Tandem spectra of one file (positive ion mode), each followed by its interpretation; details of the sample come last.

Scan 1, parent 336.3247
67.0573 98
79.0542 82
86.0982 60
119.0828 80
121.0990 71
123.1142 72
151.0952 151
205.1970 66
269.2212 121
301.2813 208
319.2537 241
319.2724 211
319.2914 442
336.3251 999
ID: Composition C22H42NO+; not identified further. This scan alone may not settle the call. Retention time: 4.0 min.

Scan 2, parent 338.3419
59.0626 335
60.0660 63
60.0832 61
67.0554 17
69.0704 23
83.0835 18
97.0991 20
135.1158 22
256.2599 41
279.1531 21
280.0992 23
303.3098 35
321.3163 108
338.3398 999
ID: Composition C22H44NO+; not identified further. This scan alone may not settle the call. Retention time: 4.1 min.

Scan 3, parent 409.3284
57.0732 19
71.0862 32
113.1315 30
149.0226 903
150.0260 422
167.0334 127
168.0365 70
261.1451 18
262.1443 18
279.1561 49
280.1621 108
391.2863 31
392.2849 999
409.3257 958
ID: Tentative composition C23H46NaO4+. This ion alone may not settle the call. Retention time: 4.1 min.

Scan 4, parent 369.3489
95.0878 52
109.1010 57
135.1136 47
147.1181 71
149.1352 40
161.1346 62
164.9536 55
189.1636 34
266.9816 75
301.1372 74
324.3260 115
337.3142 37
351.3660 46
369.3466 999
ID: Low-mass fragments fit 109.1010 C8H13+. Retention time: 4.1 min.

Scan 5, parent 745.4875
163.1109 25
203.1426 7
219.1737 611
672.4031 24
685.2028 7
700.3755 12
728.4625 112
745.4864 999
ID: [M+NH4]+ of C44H61N3O6; best candidate, uncertain: CC(C)(C)c1cc(Cn2c(=O)n(Cc3cc(C(C)(C)C)c(O)c(C(C)(C)C)c3)c(=O)n(Cc3cc(C(C)(C)C)c(O)c(C(C)(C)C)c3)c2=O)ccc1O. Class: Benzene and substituted derivatives. (p = 0.67). Retention time: 4.2 min.
Annotated peaks: 163.1109 C11H15O+ | 219.1737 C15H23O+ | 728.4625 C44H62N3O6+ (loss of NH3) | 745.4864 C44H65N4O6+ (precursor)
Ranked candidates for C44H61N3O6 [M+NH4]+: CC(C)(C)c1cc(Cn2c(=O)n(Cc3cc(C(C)(C)C)c(O)c(C(C)(C)C)c3)c(=O)n(Cc3cc(C(C)(C)C)c(O)c(C(C)(C)C)c3)c2=O)ccc1O (0.67) | not listed (0.33)

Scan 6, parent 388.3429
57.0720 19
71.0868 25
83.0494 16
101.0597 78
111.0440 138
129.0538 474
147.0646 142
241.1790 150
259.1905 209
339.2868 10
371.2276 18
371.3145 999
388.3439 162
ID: [M+NH4]+ of C22H42O4, probably Di(2-ethylhexyl) adipate, CCCCC(CC)COC(=O)CCCCC(=O)OCC(CC)CCCC. Class: Fatty Acyls. (p = 0.85). Retention time: 4.2 min.
Annotated peaks: 101.0597 C5H9O2+ | 111.0440 C6H7O2+ | 129.0538 C6H9O3+ | 147.0646 C6H11O4+ | 259.1905 C14H27O4+ (loss of C8H19N) | 371.3145 C22H43O4+ (loss of NH3) | 388.3439 C22H46NO4+ (precursor)
Ranked candidates for C22H42O4 [M+NH4]+: Di(2-ethylhexyl) adipate, CCCCC(CC)COC(=O)CCCCC(=O)OCC(CC)CCCC (0.85) | Dioctyl adipate, CCCCCCCCOC(=O)CCCCC(=O)OCCCCCCCC (0.07) | not listed (0.08)

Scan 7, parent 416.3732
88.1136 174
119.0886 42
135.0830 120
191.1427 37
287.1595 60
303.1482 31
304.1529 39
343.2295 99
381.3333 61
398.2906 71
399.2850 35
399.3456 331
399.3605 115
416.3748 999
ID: Composition C24H50NO4+; not identified further. Retention time: 4.2 min.

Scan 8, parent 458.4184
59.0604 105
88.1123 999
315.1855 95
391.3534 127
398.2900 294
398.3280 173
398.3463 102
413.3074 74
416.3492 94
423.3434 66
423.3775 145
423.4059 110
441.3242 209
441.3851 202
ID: Low-mass fragments fit 88.1123 C5H14N+, 59.0604 C2H7N2+. Retention time: 4.3 min.

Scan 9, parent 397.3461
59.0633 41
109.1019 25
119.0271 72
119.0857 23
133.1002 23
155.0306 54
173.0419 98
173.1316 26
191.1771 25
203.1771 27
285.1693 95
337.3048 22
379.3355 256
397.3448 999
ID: Tentative composition C28H45O+. This scan alone may not settle the call. Retention time: 4.3 min.

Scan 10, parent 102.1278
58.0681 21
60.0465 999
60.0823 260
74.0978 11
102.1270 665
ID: Tentative composition C6H16N+. Retention time: 4.6 min.

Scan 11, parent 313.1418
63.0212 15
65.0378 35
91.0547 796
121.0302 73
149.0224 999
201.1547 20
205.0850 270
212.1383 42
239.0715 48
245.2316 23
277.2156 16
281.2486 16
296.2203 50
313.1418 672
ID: Likely Benzyl butyl phthalate, CCCCOC(=O)c1ccccc1C(=O)OCc1ccccc1 or a close isomer (C19H20O4, [M+H]+). Class: Benzene and substituted derivatives. (p = 0.72). Retention time: 4.6 min.
Annotated peaks: 91.0547 C7H7+ | 149.0224 C8H5O3+ (loss of C11H16O) | 205.0850 C12H13O3+ (loss of C7H8O) | 239.0715 C15H11O3+ (loss of C4H10O) | 313.1418 C19H21O4+ (precursor)
Ranked candidates for C19H20O4 [M+H]+: Benzyl butyl phthalate, CCCCOC(=O)c1ccccc1C(=O)OCc1ccccc1 (0.72) | not listed (0.28)

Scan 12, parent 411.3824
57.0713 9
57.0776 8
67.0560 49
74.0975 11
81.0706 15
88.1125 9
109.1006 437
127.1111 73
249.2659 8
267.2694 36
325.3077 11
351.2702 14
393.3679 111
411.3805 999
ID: Composition C26H51O3+; not identified further. Class: Fatty Acyls. This scan alone may not settle the call. (p = 0.97). Retention time: 4.6 min.
Annotated peaks: 109.1006 C8H13+ | 127.1111 C8H15O+ | 267.2694 C18H35O+ (loss of C8H16O2) | 411.3805 C26H51O3+ (precursor)

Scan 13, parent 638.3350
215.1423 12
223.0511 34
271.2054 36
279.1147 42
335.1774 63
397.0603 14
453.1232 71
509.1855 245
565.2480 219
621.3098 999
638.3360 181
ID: Tentative composition C33H54NO7P2+. (p = 0.59). Retention time: 4.6 min.
Annotated peaks: 453.1232 C21H27O7P2+ (loss of C12H27N) | 509.1855 C25H35O7P2+ (loss of C8H19N) | 565.2480 C29H43O7P2+ (loss of C4H11N) | 621.3098 C33H51O7P2+ (loss of NH3) | 638.3360 C33H54NO7P2+ (precursor)
Ranked candidates for C33H50O7P2 [M+NH4]+: CC(C)(C)c1ccc(OP2OCC3(CO2)COP(=O)(Oc2ccc(C(C)(C)C)cc2C(C)(C)C)OC3)c(C(C)(C)C)c1 (0.39) | not listed (0.61)

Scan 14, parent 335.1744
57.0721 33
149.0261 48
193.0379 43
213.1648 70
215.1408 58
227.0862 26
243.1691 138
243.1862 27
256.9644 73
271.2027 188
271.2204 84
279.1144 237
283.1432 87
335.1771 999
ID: Tentative composition C21H23N2O2+. Retention time: 4.6 min.

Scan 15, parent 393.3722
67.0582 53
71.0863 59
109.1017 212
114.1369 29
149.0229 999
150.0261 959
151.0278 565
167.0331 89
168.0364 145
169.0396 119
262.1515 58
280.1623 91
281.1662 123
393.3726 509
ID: Tentative composition C26H49O2+. This ion alone may not settle the call. Some main peaks are unassigned, so the spectrum may be mixed. Retention time: 4.6 min.

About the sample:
Sample origin: Mus musculus
Strain: C57BL/6
Time: 16 weeks of age
Treatment: control diet
Material: sciatic nerve
Study: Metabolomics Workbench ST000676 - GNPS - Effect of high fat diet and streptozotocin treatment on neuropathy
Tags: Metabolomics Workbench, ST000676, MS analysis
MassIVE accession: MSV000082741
